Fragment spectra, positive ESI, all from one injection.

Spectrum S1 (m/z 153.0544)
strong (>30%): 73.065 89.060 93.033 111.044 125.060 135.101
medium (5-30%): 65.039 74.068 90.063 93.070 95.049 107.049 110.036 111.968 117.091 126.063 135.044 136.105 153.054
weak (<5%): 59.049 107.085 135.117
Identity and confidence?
The ion is C8H9O3+. tR 8.2 min.

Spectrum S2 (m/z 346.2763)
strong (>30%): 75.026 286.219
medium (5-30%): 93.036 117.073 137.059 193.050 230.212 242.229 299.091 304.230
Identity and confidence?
Precursor loses C3H6 to 304.230. Tentative formulas, best first: C19H40NO2S+ (74% of fragment height). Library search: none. tR 8.1 min.

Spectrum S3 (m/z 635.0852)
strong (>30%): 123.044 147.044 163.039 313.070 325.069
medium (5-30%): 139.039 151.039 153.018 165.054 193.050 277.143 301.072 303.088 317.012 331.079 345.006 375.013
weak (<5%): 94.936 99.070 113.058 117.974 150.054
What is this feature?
Small ions: 139.039 C7H7O3+, 123.044 C7H7O2+. No confident formula. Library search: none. tR 8.2 min.

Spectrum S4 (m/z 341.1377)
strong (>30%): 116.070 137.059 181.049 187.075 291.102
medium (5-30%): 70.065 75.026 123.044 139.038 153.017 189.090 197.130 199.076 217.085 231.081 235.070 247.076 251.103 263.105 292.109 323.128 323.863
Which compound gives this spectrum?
[M+H-H2O]+ of C20H22O6; a weak lead is pinoresinol, COc1cc(C2OCC3C(c4ccc(O)c(OC)c4)OCC23)ccc1O or something close to it. tR 8.1 min.
Possible structures for C20H22O6 [M+H-H2O]+ (probability): pinoresinol, COc1cc(C2OCC3C(c4ccc(O)c(OC)c4)OCC23)ccc1O (24%); COc1cc(C2c3cc(O)c(OC)cc3CC3C(O)OCC23)ccc1O (6%); something else (70%)
Peak formulas, by exact mass: 123.044 C7H7O2+; 137.059 C8H9O2+; 139.038 C7H7O3+; 153.017 C7H5O4+ (loss of C13H16O); 181.049 C9H9O4+ (loss of C11H12O); 187.075 C12H11O2+ (loss of C8H10O3); 189.090 C12H13O2+ (loss of C8H8O3); 199.076 C13H11O2+ (loss of C7H10O3); 217.085 C13H13O3+ (loss of C7H8O2); 231.081 C17H11O+ (loss of C3H10O4); 247.076 C17H11O2+ (loss of C3H10O3); 263.105 C18H15O2+ (loss of C2H6O3); 291.102 C19H15O3+ (loss of CH6O2); 323.128 C20H19O4+ (loss of H2O)

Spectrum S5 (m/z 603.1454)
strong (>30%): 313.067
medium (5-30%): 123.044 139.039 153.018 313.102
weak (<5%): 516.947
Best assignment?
Ion formula probably C30H28NaO12+. tR 8.1 min.
Peak formulas, by exact mass: 123.044 C7H7O2+; 139.039 C7H7O3+; 153.018 C7H5O4+; 313.067 C15H14NaO6+; 313.102 C25H13+

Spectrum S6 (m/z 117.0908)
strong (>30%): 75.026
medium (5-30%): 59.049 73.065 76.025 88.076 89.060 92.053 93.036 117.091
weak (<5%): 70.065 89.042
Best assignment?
The ion is C6H13O2+. This scan alone may not settle the call. Much of the strong signal is not assigned to this ion. tR 8.0 min.

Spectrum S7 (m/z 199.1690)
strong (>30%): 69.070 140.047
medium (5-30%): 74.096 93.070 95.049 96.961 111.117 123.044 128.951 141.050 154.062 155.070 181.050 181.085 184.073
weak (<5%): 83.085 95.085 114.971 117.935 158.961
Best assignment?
Ion C12H23O2+, likely [M+H]+ of C12H22O2; structure open. Much of the strong signal is not assigned to this ion. tR 8.1 min.

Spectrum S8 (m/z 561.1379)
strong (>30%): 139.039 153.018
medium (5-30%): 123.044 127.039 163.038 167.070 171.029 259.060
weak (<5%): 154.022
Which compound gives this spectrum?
Ion formula probably C30H25O11+. tR 8.0 min.
Peak formulas, by exact mass: 123.044 C7H7O2+; 127.039 C6H7O3+; 139.039 C7H7O3+; 153.018 C7H5O4+; 163.038 C9H7O3+; 167.070 C9H11O3+; 171.029 C7H7O5+; 259.060 C14H11O5+

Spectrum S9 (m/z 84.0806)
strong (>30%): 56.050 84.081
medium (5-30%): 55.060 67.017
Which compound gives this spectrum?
Ion C5H10N+, likely [M+H]+ of C5H9N; structure open. tR 8.0 min.

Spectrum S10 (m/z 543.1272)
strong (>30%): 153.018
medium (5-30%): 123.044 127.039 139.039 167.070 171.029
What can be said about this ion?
Ion C30H23O10+, likely [M+H]+ of C30H22O10; structure open. tR 8.0 min.
Possible structures for C30H22O10 [M+H]+ (probability): Chamaejasmin, O=C1c2c(O)cc(O)cc2OC(c2ccc(O)cc2)C1C1C(=O)c2c(O)cc(O)cc2OC1c1ccc(O)cc1 (30%); something else (70%)
Peak formulas, by exact mass: 123.044 C7H7O2+; 127.039 C6H7O3+; 139.039 C7H7O3+; 153.018 C7H5O4+; 167.070 C9H11O3+; 171.029 C7H7O5+

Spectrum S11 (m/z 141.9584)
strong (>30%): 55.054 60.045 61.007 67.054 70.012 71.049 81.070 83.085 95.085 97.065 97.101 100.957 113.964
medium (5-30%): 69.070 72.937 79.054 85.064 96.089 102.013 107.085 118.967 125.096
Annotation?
Reads as iron adduct ion (FeC3H4NO2+). This scan alone may not settle the call. tR 8.2 min.

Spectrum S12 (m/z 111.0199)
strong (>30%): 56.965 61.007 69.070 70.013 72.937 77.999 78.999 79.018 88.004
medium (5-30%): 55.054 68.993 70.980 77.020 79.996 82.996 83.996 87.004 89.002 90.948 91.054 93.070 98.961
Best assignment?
No confident formula. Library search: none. tR 8.1 min.

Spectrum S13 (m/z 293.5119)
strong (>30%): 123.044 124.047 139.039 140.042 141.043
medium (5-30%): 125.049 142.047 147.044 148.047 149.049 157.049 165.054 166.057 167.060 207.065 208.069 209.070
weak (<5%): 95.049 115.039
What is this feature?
No confident formula. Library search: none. tR 8.2 min.

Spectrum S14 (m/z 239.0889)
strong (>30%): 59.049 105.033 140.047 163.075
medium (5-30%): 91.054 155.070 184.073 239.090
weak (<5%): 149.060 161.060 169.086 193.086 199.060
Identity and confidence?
[M+Na]+ of C10H16O5; best candidate, uncertain: Lactone G (AA-DEG), O=C1CCCCC(=O)OCCOCCO1. This ion alone may not settle the call. tR 8.0 min.
Peak formulas, by exact mass: 59.049 C3H7O+ (loss of C7H9NaO4); 91.054 C7H7+ (loss of C3H9NaO5); 105.033 C7H5O+ (loss of C3H11NaO4); 140.047 C7H8O3+•; 149.060 C9H9O2+ (loss of CH7NaO3); 155.070 C8H11O3+ (loss of C2H5NaO2); 161.060 C10H9O2+ (loss of H7NaO3); 163.075 C10H11O2+ (loss of H5NaO3); 169.086 C9H13O3+ (loss of CH3NaO2); 239.090 precursor

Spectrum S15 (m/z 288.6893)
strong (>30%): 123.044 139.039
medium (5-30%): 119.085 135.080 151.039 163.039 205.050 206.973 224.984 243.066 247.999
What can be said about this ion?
No confident formula. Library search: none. tR 8.2 min.

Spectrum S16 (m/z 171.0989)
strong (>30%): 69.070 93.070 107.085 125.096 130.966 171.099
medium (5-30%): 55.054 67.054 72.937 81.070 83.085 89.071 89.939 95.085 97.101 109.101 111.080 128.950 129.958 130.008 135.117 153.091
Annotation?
The ion is C7H16NaO3+. This ion alone may not settle the call. tR 8.1 min.

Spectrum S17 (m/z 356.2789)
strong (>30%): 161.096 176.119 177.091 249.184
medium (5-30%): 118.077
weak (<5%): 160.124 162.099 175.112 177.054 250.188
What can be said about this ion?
[M+NH4]+ of C20H34O4; best candidate, uncertain: 1,4-bis(2-tert-butylperoxypropan-2-yl)benzene, CC(C)(C)OOC(C)(C)c1ccc(C(C)(C)OOC(C)(C)C)cc1. tR 8.0 min.
Possible structures for C20H34O4 [M+NH4]+ (probability): 1,4-bis(2-tert-butylperoxypropan-2-yl)benzene, CC(C)(C)OOC(C)(C)c1ccc(C(C)(C)OOC(C)(C)C)cc1 (57%); something else (43%)
Peak formulas, by exact mass: 118.077 C9H10+•; 161.096 C11H13O+ (loss of C9H25NO3); 175.112 C12H15O+ (loss of C8H23NO3); 176.119 C12H16O+•; 177.091 C11H13O2+ (loss of C9H25NO2)

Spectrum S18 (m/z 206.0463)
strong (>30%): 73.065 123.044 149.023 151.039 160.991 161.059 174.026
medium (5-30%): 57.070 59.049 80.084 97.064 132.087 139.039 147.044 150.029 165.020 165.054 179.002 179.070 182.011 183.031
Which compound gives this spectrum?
Small ions: 123.044 C7H7O2+, 73.065 C4H9O+. No confident formula. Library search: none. tR 8.2 min.

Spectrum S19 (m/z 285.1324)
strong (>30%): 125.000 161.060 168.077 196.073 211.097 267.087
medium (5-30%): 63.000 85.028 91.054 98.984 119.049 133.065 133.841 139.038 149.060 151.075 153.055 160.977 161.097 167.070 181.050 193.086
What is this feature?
Small ions: 153.055 C8H9O3+, 91.054 C7H7+, 85.028 C4H5O2+. No confident formula. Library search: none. tR 8.1 min.

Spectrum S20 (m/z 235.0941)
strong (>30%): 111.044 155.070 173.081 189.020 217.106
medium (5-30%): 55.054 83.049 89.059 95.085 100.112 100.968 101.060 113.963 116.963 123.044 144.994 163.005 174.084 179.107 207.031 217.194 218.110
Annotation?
Ion formula probably C11H16NaO4+. This ion alone may not settle the call. Much of the strong signal is not assigned to this ion. tR 8.0 min.

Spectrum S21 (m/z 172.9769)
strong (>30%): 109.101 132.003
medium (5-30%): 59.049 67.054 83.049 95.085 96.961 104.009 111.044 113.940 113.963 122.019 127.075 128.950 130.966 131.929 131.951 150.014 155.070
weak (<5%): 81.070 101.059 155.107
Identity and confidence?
Likely inorganic or metal-containing ion. tR 8.0 min.

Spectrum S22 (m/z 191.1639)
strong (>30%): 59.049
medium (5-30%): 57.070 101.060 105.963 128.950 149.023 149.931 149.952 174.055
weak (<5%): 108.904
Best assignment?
Ion C10H23O3+, likely [M+H]+ of C10H22O3; structure open. Class: Organooxygen compounds. tR 8.0 min.
Possible structures for C10H22O3 [M+H]+ (probability): 1-(1-butoxypropan-2-yloxy)propan-2-ol, CCCCOCC(C)OCC(C)O (18%); 2-(2-butoxypropoxy)propan-1-ol, CCCCOC(C)COC(C)CO (5%); something else (77%)
Peak formulas, by exact mass: 57.070 C4H9+ (loss of C6H14O3); 59.049 C3H7O+ (loss of C7H16O2); 101.060 C5H9O2+ (loss of C5H14O)

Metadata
Listed for the study as a whole: Aspergillaceae sp., Meruliaceae sp.
Acquired on: Q Exactive Plus
Material: unwetted wood shavings
Extract: 50/50 methanol/water
Project: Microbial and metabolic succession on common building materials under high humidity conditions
Keywords: metabolomics, built environment, wood
